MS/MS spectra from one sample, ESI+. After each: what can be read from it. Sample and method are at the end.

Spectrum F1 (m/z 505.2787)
1. pk 103.039 3
2. pk 116.071 3
3. pk 120.081 9
4. pk 146.097 6 [C10H12N+]
5. pk 147.077 9 [C5H11N2O3+]
6. pk 158.093 7 [C6H12N3O2+]
7. pk 175.119 43 [C6H15N4O2+]
8. pk 183.149 7 [C10H19N2O+]
9. pk 211.144 10 [C11H19N2O2+]
10. pk 217.134 5 [C13H17N2O+]
11. pk 233.165 4 [C14H21N2O+]
12. pk 245.129 7 [C14H17N2O2+]
13. pk 259.181 25 [C16H23N2O+]
14. pk 261.160 3
15. pk 287.176 10 [C17H23N2O2+]
16. pk 294.145 9 [C14H20N3O4+]
17. pk 305.161 4
18. pk 322.188 5 [C15H24N5O3+]
19. pk 331.177 6 [C17H23N4O3+]
20. pk 358.214 3
21. pk 391.198 11 [C19H27N4O5+]
22. pk 392.201 4
23. pk 400.235 6 [C21H30N5O3+]
24. pk 418.245 4
25. pk 444.261 8 [C23H34N5O4+ (CH3NO2 lost)]
26. pk 461.288 100 [C23H37N6O4+ (CO2 lost)]
27. pk 462.291 17
28. pk 505.286 4
Annotation: Ion formula probably C24H37N6O6+. Estimated probability 0.76. Observed at 164 s.

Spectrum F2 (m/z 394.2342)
1. pk 114.091 5 [C6H12NO+]
2. pk 128.107 3
3. pk 132.102 3
4. pk 136.076 52 [C8H10NO+]
5. pk 137.079 2
6. pk 166.087 2
7. pk 201.124 2
8. pk 231.171 8 [C11H23N2O3+]
9. pk 235.144 100 [C13H19N2O2+]
10. pk 236.148 8
11. pk 263.139 14 [C14H19N2O3+]
12. pk 273.181 5 [C13H25N2O4+]
13. pk 281.113 2
Annotation: Tentatively Tyr-Val-Ile, CCC(C)C(NC(=O)C(NC(=O)C(N)Cc1ccc(O)cc1)C(C)C)C(=O)O or a related isomer (C20H31N3O5, [M+H]+). Estimated probability 0.52. Observed at 160 s.
Candidates for C20H31N3O5 [M+H]+, with the chance of each: Tyr-Val-Leu, CC(C)CC(NC(=O)C(NC(=O)C(N)Cc1ccc(O)cc1)C(C)C)C(=O)O, p=0.11 | Tyr-Val-Ile, CCC(C)C(NC(=O)C(NC(=O)C(N)Cc1ccc(O)cc1)C(C)C)C(=O)O, p=0.07 | not listed, p=0.82

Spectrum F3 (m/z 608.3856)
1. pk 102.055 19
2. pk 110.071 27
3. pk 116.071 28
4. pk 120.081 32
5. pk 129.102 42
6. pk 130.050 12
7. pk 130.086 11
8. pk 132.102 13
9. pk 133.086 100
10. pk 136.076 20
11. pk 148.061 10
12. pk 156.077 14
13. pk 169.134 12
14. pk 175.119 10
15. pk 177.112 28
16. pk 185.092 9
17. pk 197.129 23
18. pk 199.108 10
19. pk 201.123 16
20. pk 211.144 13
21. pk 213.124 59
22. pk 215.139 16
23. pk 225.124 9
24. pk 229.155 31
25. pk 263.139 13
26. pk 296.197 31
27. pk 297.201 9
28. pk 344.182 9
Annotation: Ion formula probably C26H58NO14+. A better scan would help confirm this. Observed at 179 s.

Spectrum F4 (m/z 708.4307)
1. pk 116.071 9 [C5H10NO2+]
2. pk 129.102 5
3. pk 169.134 13 [C9H17N2O+]
4. pk 197.129 28 [C10H17N2O2+]
5. pk 199.108 7 [C9H15N2O3+]
6. pk 213.124 84 [C10H17N2O3+]
7. pk 214.127 9
8. pk 280.166 11 [C14H22N3O3+]
9. pk 296.161 6
10. pk 296.197 28 [C15H26N3O3+]
11. pk 298.177 36
12. pk 312.193 6
13. pk 367.234 7
14. pk 369.250 17
15. pk 379.235 13 [C19H31N4O4+]
16. pk 395.230 11 [C19H31N4O5+]
17. pk 395.266 18 [C20H35N4O4+]
18. pk 397.245 100 [C19H33N4O5+]
19. pk 398.249 13
20. pk 451.292 5
21. pk 468.319 21
22. pk 478.267 5 [C23H36N5O6+]
23. pk 478.303 29
24. pk 496.314 46 [C24H42N5O6+]
25. pk 497.317 8
26. pk 643.346 31
27. pk 644.349 32
28. pk 645.352 6
Annotation: [M+H]+ of C34H57N7O9; probably CC(C)C(NC(=O)C(NC(=O)C1CCCN1C(=O)C(N)C(C)O)C(C)C)C(=O)NC(C(=O)N1CCCC1C(=O)N1CCCC1C(=O)O)C(C)C or a near isomer. Likely class: Polypeptides. Estimated probability 0.78. Observed at 179 s.
Candidates for C34H57N7O9 [M+H]+, with the chance of each: CC(C)C(NC(=O)C(NC(=O)C1CCCN1C(=O)C(N)C(C)O)C(C)C)C(=O)NC(C(=O)N1CCCC1C(=O)N1CCCC1C(=O)O)C(C)C, p=0.78 | not listed, p=0.22

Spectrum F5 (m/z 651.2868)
1. pk 120.081 5
2. pk 126.055 6 [C6H8NO2+]
3. pk 162.092 41 [C10H12NO+]
4. pk 197.129 5 [C10H17N2O2+]
5. pk 211.144 7 [C11H19N2O2+]
6. pk 217.134 12 [C13H17N2O+]
7. pk 239.140 4 [C12H19N2O3+]
8. pk 245.114 42 [C10H17N2O5+]
9. pk 245.129 12 [C14H17N2O2+]
10. pk 246.113 5 [C14H16NO3+]
11. pk 259.145 79 [C15H19N2O2+]
12. pk 260.148 8
13. pk 282.134 5 [C14H20NO5+]
14. pk 287.139 54 [C16H19N2O3+]
15. pk 288.143 6
16. pk 295.145 8 [C18H19N2O2+]
17. pk 295.166 4 [C15H23N2O4+]
18. pk 325.155 9 [C19H21N2O3+]
19. pk 342.167 100 [C15H24N3O6+]
20. pk 343.167 26 [C19H23N2O4+]
21. pk 370.234 5 [C18H32N3O5+]
22. pk 371.161 7 [C20H23N2O5+]
23. pk 406.234 8 [C21H32N3O5+]
24. pk 454.255 9 [C22H36N3O7+]
25. pk 489.235 7 [C24H33N4O7+]
26. pk 531.246 29
27. pk 532.249 6
28. pk 567.244 5
Annotation: Ion formula probably C30H43N4O12+. Estimated probability 0.64. Observed at 169 s.

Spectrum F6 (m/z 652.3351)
1. pk 110.072 4 [C5H8N3+]
2. pk 112.076 4
3. pk 116.071 4
4. pk 120.081 4
5. pk 129.102 4
6. pk 136.076 27 [C8H10NO+]
7. pk 161.093 3
8. pk 183.150 19 [C10H19N2O+]
9. pk 189.087 3
10. pk 211.144 34 [C11H19N2O2+]
11. pk 212.148 3
12. pk 213.123 3
13. pk 215.139 4
14. pk 229.155 6 [C11H21N2O3+]
15. pk 233.129 11 [C13H17N2O2+]
16. pk 245.114 15 [C10H17N2O5+]
17. pk 246.116 4
18. pk 261.124 11 [C14H17N2O3+]
19. pk 263.139 3
20. pk 279.134 100 [C14H19N2O4+]
21. pk 280.138 9
22. pk 343.166 5 [C19H23N2O4+]
23. pk 356.198 5 [C20H26N3O3+]
24. pk 371.160 2
25. pk 374.208 13 [C20H28N3O4+]
26. pk 442.198 13 [C23H28N3O6+]
27. pk 539.251 3
28. pk 652.335 4 [C34H46N5O8+ precursor]
Annotation: Tentatively CC(C)CC(N)C(=O)N1CCCC1C(=O)NC(Cc1ccc(O)cc1)C(=O)N1CCCC1C(=O)NC(Cc1ccc(O)cc1)C(=O)O or a related isomer (C34H45N5O8, [M+H]+). Estimated probability 0.51. Observed at 180 s.
Candidates for C34H45N5O8 [M+H]+, with the chance of each: CC(C)CC(N)C(=O)N1CCCC1C(=O)NC(Cc1ccc(O)cc1)C(=O)N1CCCC1C(=O)NC(Cc1ccc(O)cc1)C(=O)O, p=0.24 | CCC(C)C(N)C(=O)N1CCCC1C(=O)NC(Cc1ccc(O)cc1)C(=O)N1CCCC1C(=O)NC(Cc1ccc(O)cc1)C(=O)O (in silico), p=0.04 | not listed, p=0.72

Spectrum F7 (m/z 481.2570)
1. pk 110.071 4 [C5H8N3+]
2. pk 112.087 3 [C5H10N3+]
3. pk 116.071 4 [C5H10NO2+]
4. pk 120.081 7
5. pk 127.087 4 [C6H11N2O+]
6. pk 129.102 4
7. pk 136.076 3 [C8H10NO+]
8. pk 166.087 3 [C9H12NO2+]
9. pk 169.109 5 [C7H13N4O+]
10. pk 201.124 2 [C9H17N2O3+]
11. pk 215.118 21 [C13H15N2O+]
12. pk 229.134 3 [C14H17N2O+]
13. pk 235.144 3 [C13H19N2O2+]
14. pk 243.113 26 [C14H15N2O2+]
15. pk 244.117 2
16. pk 257.140 2 [C14H17N4O+]
17. pk 261.124 3 [C14H17N2O3+]
18. pk 271.156 5 [C15H19N4O+]
19. pk 285.135 2 [C15H17N4O2+]
20. pk 317.162 4 [C16H21N4O3+]
21. pk 334.188 19 [C16H24N5O3+]
22. pk 365.171 9 [C19H21N6O2+]
23. pk 366.175 3
24. pk 408.192 8 [C23H26N3O4+ (C2H7N3 lost)]
25. pk 422.206 3
26. pk 464.230 21 [C25H30N5O4+ (NH3 lost)]
27. pk 465.233 5
28. pk 481.257 100 [C25H33N6O4+ precursor]
Annotation: Ion formula probably C25H33N6O4+. Estimated probability 0.76. Observed at 169 s.

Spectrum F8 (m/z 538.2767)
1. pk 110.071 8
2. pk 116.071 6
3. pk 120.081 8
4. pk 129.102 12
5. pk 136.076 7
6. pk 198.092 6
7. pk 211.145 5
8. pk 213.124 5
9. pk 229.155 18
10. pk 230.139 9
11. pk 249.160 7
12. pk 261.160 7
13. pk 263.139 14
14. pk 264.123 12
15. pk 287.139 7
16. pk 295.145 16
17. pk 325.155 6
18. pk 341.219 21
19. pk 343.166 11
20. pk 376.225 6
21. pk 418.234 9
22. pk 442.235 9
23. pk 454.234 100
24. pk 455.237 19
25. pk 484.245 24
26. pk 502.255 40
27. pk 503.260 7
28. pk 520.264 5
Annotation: Mass differences fit 2 H2O to 502.255, 3 H2O to 484.245. Formula candidates: C26H40N3O9+ (score 0.68, explains 97%). Top candidate: [M+H]+ of C26H39N3O9. Under C26H40N3O9+: fragment formulas: 520.264 C26H38N3O8+, 502.255 C26H36N3O7+, 484.245 C26H34N3O6+, 454.234 C25H32N3O5+, 442.235 C24H32N3O5+, 418.234 C22H32N3O5+, 343.166 C19H23N2O4+, 295.145 C18H19N2O2+, 287.139 C16H19N2O3+, 264.123 C14H18NO4+, 263.139 C14H19N2O3+, 261.160 C15H21N2O2+, 249.160 C14H21N2O2+, 230.139 C11H20NO4+, 229.155 C11H21N2O3+, 213.124 C10H17N2O3+, 211.145 C11H19N2O2+, 198.092 C13H12NO+, 136.076 C8H10NO+, 116.071 C5H10NO2+, 110.071 C5H8N3+. Observed at 176 s.

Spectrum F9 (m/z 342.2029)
1. pk 118.086 8 [C5H12NO2+]
2. pk 132.102 83 [C6H14NO2+]
3. pk 133.105 3
4. pk 155.118 2
5. pk 183.113 69 [C9H15N2O2+]
6. pk 183.149 100 [C10H19N2O+]
7. pk 184.116 4
8. pk 184.153 5
9. pk 197.129 7 [C10H17N2O2+]
10. pk 211.108 7 [C10H15N2O3+]
11. pk 211.144 39 [C11H19N2O2+]
12. pk 212.148 3
13. pk 229.155 28 [C11H21N2O3+]
14. pk 245.186 11 [C12H25N2O3+ (C4H3NO2 lost)]
Annotation: C16H28N3O5+; most likely C16H27N3O5 as [M+H]+. No structure assigned. Estimated probability 0.80. Observed at 170 s.

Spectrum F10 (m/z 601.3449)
1. pk 126.055 6 [C6H8NO2+]
2. pk 164.107 6 [C10H14NO+]
3. pk 194.118 14 [C11H16NO2+]
4. pk 211.144 8 [C11H19N2O2+]
5. pk 212.128 10 [C11H18NO3+]
6. pk 229.155 25 [C11H21N2O3+]
7. pk 230.139 31 [C11H20NO4+]
8. pk 248.150 16 [C11H22NO5+]
9. pk 261.160 56 [C15H21N2O2+]
10. pk 289.155 34 [C16H21N2O3+]
11. pk 291.171 75 [C16H23N2O3+]
12. pk 292.174 7
13. pk 309.181 62 [C16H25N2O4+]
14. pk 310.185 6
15. pk 319.166 31 [C17H23N2O4+]
16. pk 326.208 73 [C16H28N3O4+]
17. pk 327.192 8 [C16H27N2O5+]
18. pk 327.211 6
19. pk 337.176 25 [C17H25N2O5+]
20. pk 352.187 7 [C17H26N3O5+]
21. pk 355.187 6 [C17H27N2O6+]
22. pk 452.240 7 [C22H34N3O7+]
23. pk 517.303 100
24. pk 518.306 16
25. pk 547.313 76 [C28H43N4O7+ (3 H2O lost)]
26. pk 548.317 15
27. pk 565.324 36 [C28H45N4O8+ (2 H2O lost)]
28. pk 566.327 7
Annotation: C28H49N4O10+; most likely C28H48N4O10 as [M+H]+. No structure assigned. Estimated probability 0.72. Observed at 169 s.

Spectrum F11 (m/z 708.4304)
1. pk 116.071 5 [C5H10NO2+]
2. pk 169.134 12 [C9H17N2O+]
3. pk 197.129 25 [C10H17N2O2+]
4. pk 199.108 6 [C9H15N2O3+]
5. pk 199.144 6 [C10H19N2O2+]
6. pk 213.124 85 [C10H17N2O3+]
7. pk 214.127 5
8. pk 280.166 10 [C14H22N3O3+]
9. pk 296.197 31 [C15H26N3O3+]
10. pk 298.176 35 [C14H24N3O4+]
11. pk 299.180 3
12. pk 300.192 5 [C14H26N3O4+]
13. pk 312.192 7 [C15H26N3O4+]
14. pk 352.223 4
15. pk 353.218 4
16. pk 367.271 5 [C19H35N4O3+]
17. pk 369.250 18
18. pk 379.234 14
19. pk 395.266 17
20. pk 397.245 100
21. pk 398.248 14
22. pk 451.291 5
23. pk 468.319 25
24. pk 469.321 4
25. pk 478.303 35
26. pk 479.306 7
27. pk 496.314 53 [C24H42N5O6+]
28. pk 497.317 9
Annotation: [M+H]+ of C34H57N7O9; probably CC(C)C(NC(=O)C(NC(=O)C1CCCN1C(=O)C(N)C(C)O)C(C)C)C(=O)NC(C(=O)N1CCCC1C(=O)N1CCCC1C(=O)O)C(C)C or a near isomer. Likely class: Polypeptides. Estimated probability 0.80. Observed at 159 s.
Candidates for C34H57N7O9 [M+H]+, with the chance of each: CC(C)C(NC(=O)C(NC(=O)C1CCCN1C(=O)C(N)C(C)O)C(C)C)C(=O)NC(C(=O)N1CCCC1C(=O)N1CCCC1C(=O)O)C(C)C, p=0.80 | not listed, p=0.20

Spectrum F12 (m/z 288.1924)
1. pk 102.091 11 [C5H12NO+]
2. pk 116.107 2
3. pk 120.081 4
4. pk 121.084 2
5. pk 125.071 2
6. pk 128.107 3 [C7H14NO+]
7. pk 130.086 85 [C6H12NO2+]
8. pk 131.090 2
9. pk 144.102 54 [C7H14NO2+]
10. pk 195.077 18
11. pk 218.137 2
12. pk 242.186 2
13. pk 243.171 9 [C12H23N2O3+ (CH3NO lost)]
14. pk 245.129 5
15. pk 246.132 31
16. pk 247.135 6
17. pk 271.108 8
18. pk 272.128 2
19. pk 288.192 100 [C13H26N3O4+ precursor]
Annotation: Ion formula probably C13H26N3O4+. Another ion of the same compound would help confirm this. Estimated probability 0.68. Observed at 161 s.

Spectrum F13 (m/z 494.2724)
1. pk 102.055 6 [C4H8NO2+]
2. pk 110.071 6 [C5H8N3+]
3. pk 116.071 5 [C5H10NO2+]
4. pk 120.081 4
5. pk 129.102 8
6. pk 132.102 7 [C6H14NO2+]
7. pk 136.076 5 [C8H10NO+]
8. pk 155.118 6 [C8H15N2O+]
9. pk 173.129 74 [C8H17N2O2+]
10. pk 197.129 27 [C10H17N2O2+]
11. pk 201.124 48 [C9H17N2O3+]
12. pk 215.139 100 [C10H19N2O3+]
13. pk 216.143 6
14. pk 225.124 21 [C11H17N2O3+]
15. pk 229.155 8 [C11H21N2O3+]
16. pk 230.159 8
17. pk 243.134 33 [C11H19N2O4+]
18. pk 245.186 10 [C12H25N2O3+]
19. pk 251.139 14 [C13H19N2O3+]
20. pk 263.139 4
21. pk 279.135 10
22. pk 281.150 10
23. pk 299.161 30 [C14H23N2O5+]
24. pk 348.087 7
25. pk 349.091 5
26. pk 366.098 7
27. pk 367.100 7
28. pk 410.229 4
Annotation: C21H40N3O10+; most likely C21H39N3O10 as [M+H]+. No structure assigned. Estimated probability 0.84. Observed at 164 s.

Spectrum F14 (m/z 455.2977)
1. pk 110.071 2 [C5H8N3+]
2. pk 112.087 1 [C5H10N3+]
3. pk 116.071 2 [C5H10NO2+]
4. pk 120.081 2
5. pk 128.082 14 [C5H10N3O+]
6. pk 129.102 2
7. pk 136.076 1 [C8H10NO+]
8. pk 154.123 6 [C9H16NO+]
9. pk 156.077 2 [C6H10N3O2+]
10. pk 158.093 2 [C6H12N3O2+]
11. pk 159.092 1 [C10H11N2+]
12. pk 169.134 1 [C9H17N2O+]
13. pk 175.119 17 [C6H15N4O2+]
14. pk 182.118 19 [C10H16NO2+]
15. pk 183.121 1
16. pk 183.149 1 [C10H19N2O+]
17. pk 197.128 2 [C10H17N2O2+]
18. pk 211.144 1 [C11H19N2O2+]
19. pk 212.103 1 [C9H14N3O3+]
20. pk 213.124 1 [C10H17N2O3+]
21. pk 215.139 1 [C10H19N2O3+]
22. pk 229.155 2 [C11H21N2O3+]
23. pk 253.191 1 [C14H25N2O2+]
24. pk 281.186 4 [C15H25N2O3+]
25. pk 342.214 1 [C15H28N5O4+]
26. pk 343.198 3 [C15H27N4O5+]
27. pk 396.250 2 [C20H34N3O5+ (CH5N3 lost)]
28. pk 455.298 100 [C21H39N6O5+ precursor]
Annotation: Ion formula probably C21H39N6O5+. Estimated probability 0.88. Observed at 163 s.

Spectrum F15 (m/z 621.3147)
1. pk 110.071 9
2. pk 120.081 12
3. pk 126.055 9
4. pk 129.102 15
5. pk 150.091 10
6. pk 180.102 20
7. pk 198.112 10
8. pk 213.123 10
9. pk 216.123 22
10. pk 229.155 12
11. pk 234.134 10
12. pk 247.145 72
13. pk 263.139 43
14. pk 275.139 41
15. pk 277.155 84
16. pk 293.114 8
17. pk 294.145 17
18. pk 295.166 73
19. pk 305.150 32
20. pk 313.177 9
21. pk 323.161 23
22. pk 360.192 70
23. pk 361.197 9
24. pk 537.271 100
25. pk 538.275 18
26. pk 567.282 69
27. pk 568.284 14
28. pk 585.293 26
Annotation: Mass differences fit 2 H2O to 585.293, 3 H2O to 567.282. Fragments with one fitting formula: 150.091 C9H12NO+, 126.055 C6H8NO2+, 110.071 C5H8N3+. Formula candidates: C33H46N2NaO8+ (score 0.14, explains 93%). Observed at 173 s.

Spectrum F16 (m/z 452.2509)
1. pk 110.071 10 [C5H8N3+]
2. pk 112.112 4
3. pk 136.087 6 [C7H10N3+]
4. pk 164.082 4 [C8H10N3O+]
5. pk 194.081 3
6. pk 234.124 100 [C12H16N3O2+]
7. pk 235.128 7
8. pk 249.171 94 [C13H21N4O+]
9. pk 250.175 7
10. pk 269.161 6 [C12H21N4O3+]
11. pk 277.166 41 [C14H21N4O2+]
12. pk 278.170 3
13. pk 295.177 38 [C14H23N4O3+]
14. pk 296.180 3
15. pk 347.208 7 [C18H27N4O3+]
16. pk 408.261 13 [C20H34N5O4+ (CO2 lost)]
Annotation: Ion formula probably C21H34N5O6+. Estimated probability 0.60. Observed at 171 s.

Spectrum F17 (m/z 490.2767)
1. pk 112.076 85 [C6H10NO+]
2. pk 120.081 20
3. pk 169.134 35 [C9H17N2O+]
4. pk 183.149 11 [C10H19N2O+]
5. pk 197.129 58 [C10H17N2O2+]
6. pk 201.123 14 [C9H17N2O3+]
7. pk 211.144 100 [C11H19N2O2+]
8. pk 217.134 38 [C13H17N2O+]
9. pk 221.129 30 [C12H17N2O2+]
10. pk 224.092 13 [C11H14NO4+]
11. pk 227.103 38 [C10H15N2O4+]
12. pk 229.119 23 [C10H17N2O4+]
13. pk 231.171 22 [C11H23N2O3+]
14. pk 232.118 26 [C10H18NO5+]
15. pk 239.139 68 [C12H19N2O3+]
16. pk 245.129 96 [C14H17N2O2+]
17. pk 246.132 19
18. pk 295.166 31 [C15H23N2O4+]
19. pk 323.160 27
20. pk 328.223 53 [C16H30N3O4+]
21. pk 344.182 54 [C15H26N3O6+]
22. pk 370.234 57 [C18H32N3O5+]
23. pk 374.171 14 [C19H24N3O5+]
24. pk 406.234 48 [C21H32N3O5+ (CH8O4 lost)]
25. pk 436.245 18 [C22H34N3O6+ (3 H2O lost)]
26. pk 454.255 80 [C22H36N3O7+ (2 H2O lost)]
27. pk 455.258 14
28. pk 472.266 11 [C22H38N3O8+ (H2O lost)]
Annotation: Ion formula probably C22H40N3O9+. Estimated probability 0.78. Observed at 170 s.

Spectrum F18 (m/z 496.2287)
1. pk 102.055 24 [C4H8NO2+]
2. pk 110.071 52 [C5H8N3+]
3. pk 112.076 78 [C6H10NO+]
4. pk 116.071 61 [C5H10NO2+]
5. pk 120.081 41
6. pk 129.102 53
7. pk 136.076 28 [C8H10NO+]
8. pk 169.097 22 [C8H13N2O2+]
9. pk 183.149 30 [C10H19N2O+]
10. pk 197.129 21 [C10H17N2O2+]
11. pk 201.124 38 [C9H17N2O3+]
12. pk 211.144 23 [C11H19N2O2+]
13. pk 213.124 37 [C10H17N2O3+]
14. pk 215.139 100 [C10H19N2O3+]
15. pk 231.098 42 [C9H15N2O5+]
16. pk 235.119 21 [C10H19O6+]
17. pk 237.124 31 [C12H17N2O3+]
18. pk 245.129 33 [C14H17N2O2+]
19. pk 259.144 42 [C15H19N2O2+]
20. pk 263.139 24 [C14H19N2O3+]
21. pk 269.129 31 [C16H17N2O2+]
22. pk 269.161 28 [C14H23NO4+•]
23. pk 287.139 34 [C16H19N2O3+]
24. pk 334.176 35 [C17H24N3O4+]
25. pk 376.187 54 [C19H26N3O5+]
26. pk 408.239 19 [C22H34NO6+ (CN2O3 lost)]
27. pk 412.187 39 [C22H26N3O5+ (CH8O4 lost)]
28. pk 460.208 44 [C23H30N3O7+ (2 H2O lost)]
Annotation: Ion formula probably C23H34N3O9+. Another ion of the same compound would help confirm this. Estimated probability 0.76. Observed at 162 s.

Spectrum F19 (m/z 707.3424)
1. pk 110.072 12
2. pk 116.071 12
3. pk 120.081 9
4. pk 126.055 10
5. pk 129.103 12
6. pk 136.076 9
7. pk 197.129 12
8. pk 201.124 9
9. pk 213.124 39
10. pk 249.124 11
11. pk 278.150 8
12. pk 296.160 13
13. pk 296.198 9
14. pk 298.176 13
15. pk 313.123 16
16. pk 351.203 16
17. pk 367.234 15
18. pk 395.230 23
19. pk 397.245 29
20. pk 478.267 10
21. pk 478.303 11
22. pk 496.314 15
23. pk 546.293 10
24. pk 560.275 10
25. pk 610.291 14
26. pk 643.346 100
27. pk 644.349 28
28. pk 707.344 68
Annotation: Fragments with one fitting formula: 136.076 C8H10NO+, 126.055 C6H8NO2+, 116.071 C5H10NO2+, 110.072 C5H8N3+. Observed at 180 s.

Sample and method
Organism: Rhodococcus sp. OK519
Acquired on: Q Exactive
Preparation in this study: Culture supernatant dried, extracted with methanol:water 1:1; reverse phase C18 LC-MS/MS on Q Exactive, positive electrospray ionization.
Strain: Rhodococcus sp. OK519
Extract: methanol-water (1:1)
Material: culture supernatant
Medium: R2A
Method: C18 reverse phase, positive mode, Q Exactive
Dataset: Populus trees 153 microbial isolates
Keywords: Populus tree, Plant-microbiome
